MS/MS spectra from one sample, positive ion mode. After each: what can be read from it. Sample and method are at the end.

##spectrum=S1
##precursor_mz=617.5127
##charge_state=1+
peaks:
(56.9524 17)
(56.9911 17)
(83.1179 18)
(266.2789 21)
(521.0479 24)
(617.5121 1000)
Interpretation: Ion formula C37H70NaO5+; adduct and structure open. Another ion of the same compound would help confirm this.

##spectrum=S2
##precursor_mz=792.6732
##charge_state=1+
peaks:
(252.2694 88) C17H34N+
(264.2687 1000) C18H34N+
(282.2755 31)
(414.3079 31)
(612.6037 102)
(792.6713 99) precursor
Interpretation: Likely the lipid HexCer 42:2;O2 (C48H91NO8, [M+H-H2O]+). (p = 0.80).

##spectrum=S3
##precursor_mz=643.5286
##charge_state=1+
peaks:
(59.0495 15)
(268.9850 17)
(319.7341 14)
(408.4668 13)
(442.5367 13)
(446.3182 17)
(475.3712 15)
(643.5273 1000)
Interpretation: Ion formula C39H72NaO5+; adduct and structure open. Another ion of the same compound would help confirm this.

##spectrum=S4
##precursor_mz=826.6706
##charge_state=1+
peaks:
(184.0736 1000) C5H15NO4P+
Interpretation: Likely formula C48H92NO7P ([M+H]+, ion C48H93NO7P+). Class: Glycerophospholipids. (p = 0.87).

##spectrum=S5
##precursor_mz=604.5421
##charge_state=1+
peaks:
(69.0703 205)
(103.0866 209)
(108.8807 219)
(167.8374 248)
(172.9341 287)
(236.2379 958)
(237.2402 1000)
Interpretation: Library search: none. No confident formula. Fragments with one fitting formula: 103.0866 C4H11N2O+, 69.0703 C5H9+.

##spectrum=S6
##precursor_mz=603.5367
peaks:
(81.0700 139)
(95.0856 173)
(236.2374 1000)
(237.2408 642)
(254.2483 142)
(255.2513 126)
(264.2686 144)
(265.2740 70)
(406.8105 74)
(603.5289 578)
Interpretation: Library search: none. No confident formula. Fragments with one fitting formula: 95.0856 C7H11+, 81.0700 C6H9+.

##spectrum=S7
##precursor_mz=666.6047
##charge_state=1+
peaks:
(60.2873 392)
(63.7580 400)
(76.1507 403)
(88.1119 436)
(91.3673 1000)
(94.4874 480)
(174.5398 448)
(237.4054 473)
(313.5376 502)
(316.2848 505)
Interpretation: Best ion formula, uncertain: C41H80NO5+. This scan alone may not settle the call. Much of the strong signal is not assigned to this ion.

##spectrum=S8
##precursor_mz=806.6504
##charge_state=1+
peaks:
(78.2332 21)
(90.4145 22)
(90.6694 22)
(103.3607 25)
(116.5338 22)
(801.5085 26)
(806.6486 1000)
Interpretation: Ion formula C46H89NNaO8+; adduct and structure open. Another ion of the same compound would help confirm this.

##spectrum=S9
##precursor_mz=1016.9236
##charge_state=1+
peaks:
(78.0997 31)
(173.7860 36)
(252.2682 52) C17H34N+
(264.2689 1000) C18H34N+
(341.8907 38)
(574.5931 49) C39H76NO+
(586.5910 82) C40H76NO+
(588.6049 62)
(694.5979 45) C42H80NO6+
(1005.8495 45)
Interpretation: Best ion formula, uncertain: C64H122NO7+. (p = 0.56).

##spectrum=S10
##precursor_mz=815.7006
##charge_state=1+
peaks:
(184.0735 1000) C5H15NO4P+
Interpretation: Likely formula C47H95N2O6P ([M+H]+, ion C47H96N2O6P+). Class: Sphingolipids. (p = 0.89).

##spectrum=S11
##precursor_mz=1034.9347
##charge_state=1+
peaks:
(118.8834 47)
(118.9323 43)
(187.0329 49)
(264.2691 1000) C18H34N+
(282.2793 48) C18H36NO+
(541.8848 49)
(586.5883 101)
(588.6136 54)
(604.5980 93)
(1016.9204 176) C64H122NO7+
Interpretation: A weak lead: HexCer 58:2;O2, C64H123NO8, [M+H]+. (p = 0.94).

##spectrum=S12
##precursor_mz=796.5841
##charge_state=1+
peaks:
(120.9665 393)
(139.9093 232)
(164.0088 1000) C2H8NNaO4P+
(184.0743 469)
(255.8806 244)
(449.1216 308)
(532.2307 256)
(633.5890 289)
(655.5559 352)
Interpretation: Likely the lipid PE 38:1 (C43H84NO8P, [M+Na]+). Another ion of the same compound would help confirm this. (p = 0.89).

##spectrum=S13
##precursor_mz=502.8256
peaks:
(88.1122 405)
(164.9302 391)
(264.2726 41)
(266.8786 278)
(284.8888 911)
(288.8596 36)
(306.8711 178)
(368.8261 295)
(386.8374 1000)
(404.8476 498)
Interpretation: Likely inorganic or metal-containing ion. (p = 0.80).

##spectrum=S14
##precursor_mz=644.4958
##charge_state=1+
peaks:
(89.0598 833) C4H9O2+
(98.8642 102)
(133.0863 1000) C6H13O3+
(156.0485 96)
(177.1124 451) C8H17O4+
(197.7909 121)
(270.8653 124)
(328.3667 117)
(459.2818 166) C20H43O11+
(462.0362 114)
Interpretation: Likely formula C32H66O11 ([M+NH4]+, ion C32H70NO11+). Class: Organooxygen compounds. (p = 0.86).
Possible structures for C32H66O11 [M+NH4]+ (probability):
  CCCCCCCCCCCCOCCOCCOCCOCCOCCOCCOCCOCCOCCOCCO (0.37)
  CC(C)CC(C)CC(CC(C)C)OCCOCCOCCOCCOCCOCCOCCOCCOCCOCCO (0.06)
  CCCCCCCCCCC(C)OCCOCCOCCOCCOCCOCCOCCOCCOCCOCCO (in silico) (0.04)
  other (0.53)

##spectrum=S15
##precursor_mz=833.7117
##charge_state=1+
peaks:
(184.0737 1000) C5H15NO4P+
Interpretation: Best ion formula, uncertain: C47H98N2O7P+. This scan alone may not settle the call. (p = 0.79).

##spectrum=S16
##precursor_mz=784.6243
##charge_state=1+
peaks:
(57.0338 221) C3H5O+
(57.0703 173) C4H9+
(71.0857 670) C5H11+
(85.1012 220) C6H13+
(184.0739 143) C5H15NO4P+
(225.1264 108)
(264.2689 474) C18H34N+
(290.9187 109)
(488.6565 105)
(643.6027 1000) C43H79O3+
Interpretation: Best ion formula, uncertain: C45H87NO7P+. (p = 0.58).

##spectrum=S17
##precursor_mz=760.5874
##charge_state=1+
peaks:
(91.3676 54)
(184.0735 1000) C5H15NO4P+
Interpretation: Likely formula C42H82NO8P ([M+H]+, ion C42H83NO8P+). Class: Glycerophospholipids. (p = 0.92).

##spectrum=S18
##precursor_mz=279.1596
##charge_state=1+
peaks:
(57.0703 38)
(149.0236 1000) C8H5O3+
(180.9046 40)
Interpretation: Tentatively Dibutyl phthalate, CCCCOC(=O)c1ccccc1C(=O)OCCCC or a related isomer (C16H22O4, [M+H]+). Class: Benzene and substituted derivatives. (p = 0.67).
Possible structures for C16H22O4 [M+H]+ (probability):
  Dibutyl phthalate, CCCCOC(=O)c1ccccc1C(=O)OCCCC (0.67)
  Diisobutyl phthalate, CC(C)COC(=O)c1ccccc1C(=O)OCC(C)C (0.09)
  other (0.24)

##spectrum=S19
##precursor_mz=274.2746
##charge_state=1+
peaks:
(66.9626 8)
(71.0855 8) C5H11+
(274.2742 1000) precursor
Interpretation: Ion formula C16H36NO2+; adduct and structure open. This scan alone may not settle the call. (p = 0.93).

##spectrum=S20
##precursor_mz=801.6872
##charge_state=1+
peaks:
(184.0736 1000) C5H15NO4P+
Interpretation: Likely formula C46H93N2O6P ([M+H]+, ion C46H94N2O6P+). Class: Sphingolipids. (p = 0.88).

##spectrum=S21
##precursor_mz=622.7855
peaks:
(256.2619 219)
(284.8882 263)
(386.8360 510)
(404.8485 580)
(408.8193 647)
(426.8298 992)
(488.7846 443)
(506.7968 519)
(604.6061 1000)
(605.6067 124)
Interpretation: Likely inorganic or metal-containing ion. (p = 0.80).

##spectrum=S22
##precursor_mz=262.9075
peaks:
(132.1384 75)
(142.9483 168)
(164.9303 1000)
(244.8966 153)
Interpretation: Likely inorganic or metal-containing ion. (p = 0.80).

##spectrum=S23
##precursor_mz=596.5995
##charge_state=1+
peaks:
(60.0448 68) C2H6NO+
(91.0975 49)
(248.1256 61)
(271.9331 67)
(284.2943 250) C18H38NO+
(302.3069 71) C18H40NO2+
(312.3263 133) C20H42NO+
(578.5878 1000) C38H76NO2+
(596.5970 473) precursor
Interpretation: Likely the lipid Cer 38:0;O2 (C38H77NO3, [M+H]+). (p = 0.75).

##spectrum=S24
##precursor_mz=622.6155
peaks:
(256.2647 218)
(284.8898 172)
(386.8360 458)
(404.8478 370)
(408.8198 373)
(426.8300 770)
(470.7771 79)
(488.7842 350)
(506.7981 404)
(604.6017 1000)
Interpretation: A weak lead: Cer 40:1;O2, C40H79NO3, [M+H]+. Much of the strong signal is not assigned to this ion.

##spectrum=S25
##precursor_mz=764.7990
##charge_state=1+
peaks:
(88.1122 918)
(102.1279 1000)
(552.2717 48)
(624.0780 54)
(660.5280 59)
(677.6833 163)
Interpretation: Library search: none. No confident formula. Fragments with one fitting formula: 102.1279 C6H16N+, 88.1122 C5H14N+.

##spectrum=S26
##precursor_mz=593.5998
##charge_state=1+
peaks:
(96.9299 57)
(160.9824 56)
(309.3260 526) C20H41N2+
(310.3108 1000) C20H40NO+
(327.3371 777) C20H43N2O+
(367.3017 63)
(486.7469 70)
(541.1799 64)
(593.5943 74) precursor
Interpretation: Likely CCCCCCCCCCCCCCCCCC(=O)NCCNC(=O)CCCCCCCCCCCCCCCCC or a close isomer (C38H76N2O2, [M+H]+). Class: Fatty Acyls. (p = 0.74).
Possible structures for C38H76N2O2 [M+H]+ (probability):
  CCCCCCCCCCCCCCCCCC(=O)NCCNC(=O)CCCCCCCCCCCCCCCCC (0.74)
  other (0.26)

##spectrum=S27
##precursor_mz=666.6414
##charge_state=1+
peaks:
(60.0448 269) C2H6NO+
(264.2676 233)
(265.2521 34)
(282.2784 378) C18H36NO+
(300.2897 438) C18H38NO2+
(318.3003 172) C18H40NO3+
(408.3857 41) C26H50NO2+
(630.6171 159) C42H80NO2+
(648.6296 1000) C42H82NO3+
(666.6354 107) precursor
Interpretation: A weak lead: Cer 42:1;O3, C42H83NO4, [M+H]+. (p = 0.57).

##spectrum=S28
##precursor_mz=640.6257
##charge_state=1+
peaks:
(60.0448 301) C2H6NO+
(76.0423 72)
(218.2468 67)
(264.2689 120) C18H34N+
(282.2780 136)
(300.2904 265) C18H38NO2+
(318.3028 102)
(553.5960 71)
(604.6017 121) C40H78NO2+
(622.6160 1000) C40H80NO3+
Interpretation: Likely the lipid Cer 40:0;O3 (C40H81NO4, [M+H]+). (p = 0.80).

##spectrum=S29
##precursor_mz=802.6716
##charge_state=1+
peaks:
(184.0735 1000) C5H15NO4P+
(185.0765 30)
Interpretation: Likely the lipid PC O-38:1 (C46H92NO7P, [M+H]+). (p = 0.89).

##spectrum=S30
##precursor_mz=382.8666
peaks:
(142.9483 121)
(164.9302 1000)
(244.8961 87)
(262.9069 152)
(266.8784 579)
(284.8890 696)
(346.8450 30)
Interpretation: Likely inorganic or metal-containing ion. (p = 0.80).

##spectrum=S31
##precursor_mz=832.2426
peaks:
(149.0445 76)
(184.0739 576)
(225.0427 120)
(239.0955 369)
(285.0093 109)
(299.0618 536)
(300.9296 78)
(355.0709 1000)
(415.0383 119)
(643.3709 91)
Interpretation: Likely siloxane background ion. (p = 0.95).

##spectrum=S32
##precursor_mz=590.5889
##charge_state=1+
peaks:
(236.2380 218) C16H30N+
(250.2531 1000) C17H32N+
(251.7323 71)
(252.2680 81) C17H34N+
(264.2688 144) C18H34N+
(268.2640 137) C17H34NO+
(315.1731 68)
(494.5359 67)
(543.4452 66)
(590.5870 230) precursor
Interpretation: Likely formula C39H77NO3 ([M+H-H2O]+, ion C39H76NO2+). (p = 0.81).

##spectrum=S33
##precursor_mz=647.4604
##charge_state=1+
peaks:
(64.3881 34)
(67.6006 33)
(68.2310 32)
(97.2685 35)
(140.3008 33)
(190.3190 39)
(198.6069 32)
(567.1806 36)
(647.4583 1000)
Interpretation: Ion formula C42H64O3P+; adduct and structure open. This scan alone may not settle the call.

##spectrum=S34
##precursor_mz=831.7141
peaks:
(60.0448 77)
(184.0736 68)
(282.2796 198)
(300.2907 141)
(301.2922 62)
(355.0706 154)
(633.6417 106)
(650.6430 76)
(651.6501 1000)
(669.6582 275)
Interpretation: Likely the lipid HexCer 42:0;O3 (C48H95NO9, [M+H]+). The selected precursor is its M+1 isotope peak. (p = 0.87).

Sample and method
Species: Homo sapiens
MS platform: Thermo Q Exactive Orbitrap
Preparation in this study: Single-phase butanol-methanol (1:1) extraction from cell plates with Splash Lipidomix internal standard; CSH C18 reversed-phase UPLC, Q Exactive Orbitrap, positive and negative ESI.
Strain: LNCaP AI
Material: LNCaP AI cells
Extract: butanol-methanol (1:1)
Method: positive polarity, reversed-phase C18
Sample: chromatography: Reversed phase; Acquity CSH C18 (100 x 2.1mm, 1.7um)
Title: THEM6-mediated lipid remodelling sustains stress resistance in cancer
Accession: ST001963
